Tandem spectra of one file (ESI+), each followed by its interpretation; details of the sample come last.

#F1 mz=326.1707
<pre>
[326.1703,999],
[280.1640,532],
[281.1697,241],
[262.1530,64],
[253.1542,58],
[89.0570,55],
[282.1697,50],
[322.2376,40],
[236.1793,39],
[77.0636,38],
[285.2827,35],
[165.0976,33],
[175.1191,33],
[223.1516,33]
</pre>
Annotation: Ion C15H24N3O5+, likely [M+H]+ of C15H23N3O5; structure open. Class: Carboxylic acids and derivatives. A better scan would help confirm this. Eluted at 133 s.
Fragment ions: 253.1542 = C13H21N2O3+ (C2H3NO2 lost); 262.1530 = C14H20N3O2+ (CH2O2 + H2O lost); 280.1640 = C14H22N3O3+ (CH2O2 lost); 326.1703 = precursor
Ranked candidates for C15H23N3O5 [M+H]+: 0.14 O=C(O)CCCCCCCC(=O)NC(Cc1cnc[nH]1)C(=O)O (in silico); 0.86 other

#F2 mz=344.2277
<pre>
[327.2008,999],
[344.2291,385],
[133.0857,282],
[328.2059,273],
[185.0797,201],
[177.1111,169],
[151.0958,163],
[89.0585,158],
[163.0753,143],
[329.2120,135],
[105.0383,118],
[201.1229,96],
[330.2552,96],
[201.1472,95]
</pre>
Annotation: C14H30O8, seen as [M+NH4]+; assigned to heptaethylene glycol, OCCOCCOCCOCCOCCOCCOCCO. Class: Organooxygen compounds. A better scan would help confirm this. Eluted at 135 s.
Fragment ions: 89.0585 = C4H9O2+ (piece *CCOCCO); 133.0857 = C6H13O3+ (piece *CCOCCOCCO); 151.0958 = C6H15O4+ (piece *OCCOCCOCCO); 163.0753 = C10H11O2+; 177.1111 = C8H17O4+ (piece *CCOCCOCCOCCO); 185.0797 = C9H13O4+; 201.1472 = C11H21O3+; 327.2008 = C14H31O8+ (NH3 lost); 344.2291 = precursor
Ranked candidates for C14H30O8 [M+NH4]+: 0.91 heptaethylene glycol, OCCOCCOCCOCCOCCOCCOCCO; 0.09 other

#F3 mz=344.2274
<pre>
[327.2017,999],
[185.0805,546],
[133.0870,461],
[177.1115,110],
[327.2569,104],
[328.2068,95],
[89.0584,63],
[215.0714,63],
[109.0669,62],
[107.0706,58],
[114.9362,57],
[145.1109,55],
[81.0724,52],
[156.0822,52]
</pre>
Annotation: [M+NH4]+ of C14H30O8, probably heptaethylene glycol, OCCOCCOCCOCCOCCOCCOCCO. Class: Organooxygen compounds. Eluted at 136 s.
Fragment ions: 89.0584 = C4H9O2+ (piece *CCOCCO); 107.0706 = C4H11O3+ (piece *OCCOCCO); 133.0870 = C6H13O3+ (piece *CCOCCOCCO); 177.1115 = C8H17O4+ (piece *CCOCCOCCOCCO); 185.0805 = C9H13O4+; 327.2017 = C14H31O8+ (NH3 lost)
Ranked candidates for C14H30O8 [M+NH4]+: 0.82 heptaethylene glycol, OCCOCCOCCOCCOCCOCCOCCO; 0.18 other

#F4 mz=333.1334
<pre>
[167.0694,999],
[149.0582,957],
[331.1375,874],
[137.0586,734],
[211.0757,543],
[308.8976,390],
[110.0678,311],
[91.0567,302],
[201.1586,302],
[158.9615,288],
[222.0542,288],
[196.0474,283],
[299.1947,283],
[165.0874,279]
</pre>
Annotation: Best ion formula, uncertain: C18H21O6+. Some main peaks are unassigned, so the spectrum may be mixed. Eluted at 138 s.

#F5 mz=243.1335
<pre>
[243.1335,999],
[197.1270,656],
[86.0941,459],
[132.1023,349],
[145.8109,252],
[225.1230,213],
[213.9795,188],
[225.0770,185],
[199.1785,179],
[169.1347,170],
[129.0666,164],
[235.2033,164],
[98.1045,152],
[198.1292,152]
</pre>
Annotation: Ion C11H19N2O4+, likely [M+H]+ of C11H18N2O4; structure open. Eluted at 139 s.

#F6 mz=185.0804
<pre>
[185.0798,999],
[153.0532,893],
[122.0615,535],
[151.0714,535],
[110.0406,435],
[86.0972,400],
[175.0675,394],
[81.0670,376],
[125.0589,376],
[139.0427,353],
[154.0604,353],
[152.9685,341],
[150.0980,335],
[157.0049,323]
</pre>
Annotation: Losses from the precursor: CH4O to 153.0532, C2H4O2 to 125.0589. Eluted at 139 s.

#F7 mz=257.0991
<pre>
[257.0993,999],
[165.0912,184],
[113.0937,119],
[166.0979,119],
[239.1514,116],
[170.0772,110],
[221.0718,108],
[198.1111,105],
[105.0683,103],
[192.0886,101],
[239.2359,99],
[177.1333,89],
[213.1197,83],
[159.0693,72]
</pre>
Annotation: The ion is C10H18NaO6+. Another ion of the same compound would help confirm this. Eluted at 143 s.

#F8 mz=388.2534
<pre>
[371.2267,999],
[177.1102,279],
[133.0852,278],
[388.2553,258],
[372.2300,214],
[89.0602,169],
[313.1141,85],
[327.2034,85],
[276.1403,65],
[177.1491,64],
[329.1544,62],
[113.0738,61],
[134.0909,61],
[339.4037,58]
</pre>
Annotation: [M+NH4]+ of C16H34O9; a weak lead is Octaethylene glycol, OCCOCCOCCOCCOCCOCCOCCOCCO or something close to it. A better scan would help confirm this. Eluted at 146 s.
Fragment ions: 89.0602 = C4H9O2+; 133.0852 = C6H13O3+; 177.1491 = C9H21O3+; 327.2034 = C14H31O8+ (C2H7NO lost); 371.2267 = C16H35O9+ (NH3 lost); 388.2553 = precursor
Ranked candidates for C16H34O9 [M+NH4]+: 0.31 Octaethylene glycol, OCCOCCOCCOCCOCCOCCOCCOCCO; 0.69 other

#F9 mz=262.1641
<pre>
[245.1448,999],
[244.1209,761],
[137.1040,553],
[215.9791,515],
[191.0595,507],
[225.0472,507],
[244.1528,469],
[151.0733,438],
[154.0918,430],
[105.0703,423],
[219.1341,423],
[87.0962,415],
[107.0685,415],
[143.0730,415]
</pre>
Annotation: Losses from the precursor: H2O to 244.1528. Fragments with one fitting formula: 105.0703 C8H9+. Eluted at 150 s.

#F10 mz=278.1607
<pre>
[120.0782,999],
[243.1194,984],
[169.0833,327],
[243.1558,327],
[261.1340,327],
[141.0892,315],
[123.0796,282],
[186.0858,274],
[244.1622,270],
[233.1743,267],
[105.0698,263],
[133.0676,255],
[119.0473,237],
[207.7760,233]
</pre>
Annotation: Losses from the precursor: NH3 to 261.1340. Fragments with one fitting formula: 105.0698 C8H9+. Eluted at 152 s.

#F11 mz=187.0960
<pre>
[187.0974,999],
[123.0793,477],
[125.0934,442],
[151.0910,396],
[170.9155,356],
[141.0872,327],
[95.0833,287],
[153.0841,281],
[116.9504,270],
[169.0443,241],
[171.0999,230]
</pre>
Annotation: Best ion formula, uncertain: C9H15O4+. Eluted at 153 s.

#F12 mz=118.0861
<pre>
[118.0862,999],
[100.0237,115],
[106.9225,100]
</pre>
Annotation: Best ion formula, uncertain: C5H12NO2+. A better scan would help confirm this. Eluted at 154 s.

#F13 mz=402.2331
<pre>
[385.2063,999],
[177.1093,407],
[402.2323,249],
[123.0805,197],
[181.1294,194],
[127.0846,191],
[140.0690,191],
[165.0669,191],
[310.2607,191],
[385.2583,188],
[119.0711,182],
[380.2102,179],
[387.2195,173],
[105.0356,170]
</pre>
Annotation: Losses from the precursor: NH3 to 385.2063. Eluted at 155 s.

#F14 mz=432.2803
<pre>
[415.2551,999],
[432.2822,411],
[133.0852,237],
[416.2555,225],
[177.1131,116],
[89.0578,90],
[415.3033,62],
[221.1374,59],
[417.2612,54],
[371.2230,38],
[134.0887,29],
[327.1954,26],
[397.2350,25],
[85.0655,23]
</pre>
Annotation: Best ion formula, uncertain: C18H42NO10+. Another ion of the same compound would help confirm this. Eluted at 158 s.
Fragment ions: 133.0852 = C6H13O3+; 177.1131 = C8H17O4+; 221.1374 = C10H21O5+; 415.2551 = C18H39O10+ (NH3 lost); 432.2822 = precursor

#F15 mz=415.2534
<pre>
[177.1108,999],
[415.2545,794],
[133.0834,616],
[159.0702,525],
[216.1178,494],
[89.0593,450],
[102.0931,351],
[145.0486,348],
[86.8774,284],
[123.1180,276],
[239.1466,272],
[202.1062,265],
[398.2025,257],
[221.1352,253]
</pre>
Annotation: Tentatively Nonaethylene glycol, OCCOCCOCCOCCOCCOCCOCCOCCOCCO (C18H38O10, [M+H]+). Some main peaks are unassigned, so the spectrum may be mixed. Eluted at 159 s.

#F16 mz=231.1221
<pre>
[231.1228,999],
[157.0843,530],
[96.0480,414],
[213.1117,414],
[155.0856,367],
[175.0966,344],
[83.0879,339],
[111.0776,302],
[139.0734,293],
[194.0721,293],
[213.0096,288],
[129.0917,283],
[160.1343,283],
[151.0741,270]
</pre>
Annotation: Best ion formula, uncertain: C11H19O5+. Some main peaks are unassigned, so the spectrum may be mixed. Eluted at 162 s.

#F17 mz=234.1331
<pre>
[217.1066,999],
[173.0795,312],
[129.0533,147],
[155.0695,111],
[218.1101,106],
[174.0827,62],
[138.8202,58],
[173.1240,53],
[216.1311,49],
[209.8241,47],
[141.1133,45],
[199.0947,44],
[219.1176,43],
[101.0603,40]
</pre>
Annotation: [M+NH4]+ of C10H16O5, probably Lactone G (AA-DEG), O=C1CCCCC(=O)OCCOCCO1. Eluted at 169 s.
Fragment ions: 129.0533 = C6H9O3+; 155.0695 = C8H11O3+ (C2H9NO2 lost); 173.0795 = C8H13O4+ (C2H7NO lost); 199.0947 = C10H15O4+ (H2O + NH3 lost); 217.1066 = C10H17O5+ (NH3 lost)
Ranked candidates for C10H16O5 [M+NH4]+: 0.86 Lactone G (AA-DEG), O=C1CCCCC(=O)OCCOCCO1; 0.14 other

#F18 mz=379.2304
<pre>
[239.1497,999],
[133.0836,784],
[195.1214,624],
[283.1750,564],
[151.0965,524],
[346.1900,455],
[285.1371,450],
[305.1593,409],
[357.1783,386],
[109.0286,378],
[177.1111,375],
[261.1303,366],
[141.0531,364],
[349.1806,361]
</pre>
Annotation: Unassigned. Eluted at 175 s.

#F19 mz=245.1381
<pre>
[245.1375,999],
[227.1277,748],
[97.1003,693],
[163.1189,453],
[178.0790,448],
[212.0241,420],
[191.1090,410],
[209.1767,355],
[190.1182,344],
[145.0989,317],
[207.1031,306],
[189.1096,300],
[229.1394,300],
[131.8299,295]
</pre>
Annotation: Best ion formula, uncertain: C12H21O5+. A better scan would help confirm this. Some main peaks are unassigned, so the spectrum may be mixed. Eluted at 180 s.

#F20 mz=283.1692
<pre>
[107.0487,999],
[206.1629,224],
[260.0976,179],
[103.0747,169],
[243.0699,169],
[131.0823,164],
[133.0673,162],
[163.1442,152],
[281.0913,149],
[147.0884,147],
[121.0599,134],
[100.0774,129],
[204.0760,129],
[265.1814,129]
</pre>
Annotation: Best ion formula, uncertain: C19H23O2+. Some main peaks are unassigned, so the spectrum may be mixed. Eluted at 223 s.

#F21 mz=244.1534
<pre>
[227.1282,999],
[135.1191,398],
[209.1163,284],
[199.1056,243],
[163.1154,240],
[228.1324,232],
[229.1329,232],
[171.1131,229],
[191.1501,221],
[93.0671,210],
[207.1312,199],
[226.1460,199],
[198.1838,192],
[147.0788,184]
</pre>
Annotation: Best ion formula, uncertain: C12H22NO4+. Some main peaks are unassigned, so the spectrum may be mixed. Eluted at 229 s.

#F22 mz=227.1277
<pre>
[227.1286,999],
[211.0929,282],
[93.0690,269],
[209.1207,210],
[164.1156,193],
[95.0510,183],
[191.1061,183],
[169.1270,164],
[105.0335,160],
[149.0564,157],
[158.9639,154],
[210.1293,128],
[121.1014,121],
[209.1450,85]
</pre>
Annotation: The ion is C12H19O4+. A better scan would help confirm this. Eluted at 230 s.

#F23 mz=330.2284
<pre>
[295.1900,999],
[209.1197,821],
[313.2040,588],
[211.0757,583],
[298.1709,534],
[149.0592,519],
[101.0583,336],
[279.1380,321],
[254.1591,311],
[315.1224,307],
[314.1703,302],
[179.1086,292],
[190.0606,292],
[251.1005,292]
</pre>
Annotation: Best ion formula, uncertain: C17H32NO5+. Some main peaks are unassigned, so the spectrum may be mixed. Eluted at 237 s.

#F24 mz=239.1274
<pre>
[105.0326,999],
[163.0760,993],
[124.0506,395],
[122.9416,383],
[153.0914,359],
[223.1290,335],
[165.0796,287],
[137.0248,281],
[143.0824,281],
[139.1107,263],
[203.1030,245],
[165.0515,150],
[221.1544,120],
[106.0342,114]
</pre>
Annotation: Ion C13H19O4+, likely [M+H]+ of C13H18O4; structure open. Class: Benzene and substituted derivatives. A better scan would help confirm this. Eluted at 244 s.
Fragment ions: 105.0326 = C7H5O+; 139.1107 = C9H15O+; 153.0914 = C9H13O2+ (C4H6O2 lost); 163.0760 = C10H11O2+ (C3H8O2 lost)
Ranked candidates for C13H18O4 [M+H]+: 0.17 1-(2-hydroxypropoxy)propan-2-yl benzoate, CC(O)COCC(C)OC(=O)c1ccccc1; 0.08 1-(1-hydroxypropan-2-yloxy)propan-2-yl benzoate, CC(CO)OCC(C)OC(=O)c1ccccc1; 0.08 2-(2-hydroxypropoxy)propyl benzoate, CC(O)COC(C)COC(=O)c1ccccc1; 0.05 3-(3-hydroxypropoxy)propyl benzoate, O=C(OCCCOCCCO)c1ccccc1; 0.04 2-(1-hydroxypropan-2-yloxy)propyl benzoate, CC(CO)OC(C)COC(=O)c1ccccc1; 0.58 other

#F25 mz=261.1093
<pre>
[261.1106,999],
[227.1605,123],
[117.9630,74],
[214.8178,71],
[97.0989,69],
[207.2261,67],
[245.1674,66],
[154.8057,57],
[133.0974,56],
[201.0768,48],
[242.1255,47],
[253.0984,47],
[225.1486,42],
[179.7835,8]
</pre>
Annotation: Best ion formula, uncertain: C13H18NaO4+. A better scan would help confirm this. Eluted at 250 s.

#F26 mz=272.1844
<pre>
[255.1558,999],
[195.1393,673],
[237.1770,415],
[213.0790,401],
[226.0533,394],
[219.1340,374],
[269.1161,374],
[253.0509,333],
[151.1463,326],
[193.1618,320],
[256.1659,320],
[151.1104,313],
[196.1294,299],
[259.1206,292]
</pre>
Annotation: Best ion formula, uncertain: C14H26NO4+. A better scan would help confirm this. Some main peaks are unassigned, so the spectrum may be mixed. Eluted at 278 s.

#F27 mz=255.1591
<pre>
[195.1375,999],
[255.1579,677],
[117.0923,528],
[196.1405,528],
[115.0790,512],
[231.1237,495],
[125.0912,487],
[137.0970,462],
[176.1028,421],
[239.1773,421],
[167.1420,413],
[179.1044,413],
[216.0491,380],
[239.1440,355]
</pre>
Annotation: Best ion formula, uncertain: C14H23O4+. A better scan would help confirm this. Eluted at 279 s.

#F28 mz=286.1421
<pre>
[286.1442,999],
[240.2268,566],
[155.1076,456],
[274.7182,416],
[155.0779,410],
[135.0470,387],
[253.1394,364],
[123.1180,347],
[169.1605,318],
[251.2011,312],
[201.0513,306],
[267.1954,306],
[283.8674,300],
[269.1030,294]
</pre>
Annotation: Best ion formula, uncertain: C17H20NO3+. A better scan would help confirm this. Some main peaks are unassigned, so the spectrum may be mixed. Eluted at 309 s.

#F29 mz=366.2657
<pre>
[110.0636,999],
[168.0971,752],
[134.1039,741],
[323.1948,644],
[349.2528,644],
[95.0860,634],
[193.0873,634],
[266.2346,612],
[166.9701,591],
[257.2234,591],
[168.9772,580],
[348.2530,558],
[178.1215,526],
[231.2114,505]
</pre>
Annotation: Losses from the precursor: H2O to 348.2530. Fragments with one fitting formula: 95.0860 C7H11+. Eluted at 320 s.

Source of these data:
Source: Homo sapiens
Instrument: maXis
Study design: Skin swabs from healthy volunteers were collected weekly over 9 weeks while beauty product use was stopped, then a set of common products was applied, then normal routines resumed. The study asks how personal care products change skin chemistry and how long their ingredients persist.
This injection: method: C18 positive ESI, maXis Q-TOF; treatment: personal products resumed; clinical group: healthy; time: week 9; material: skin swab, Face
Title: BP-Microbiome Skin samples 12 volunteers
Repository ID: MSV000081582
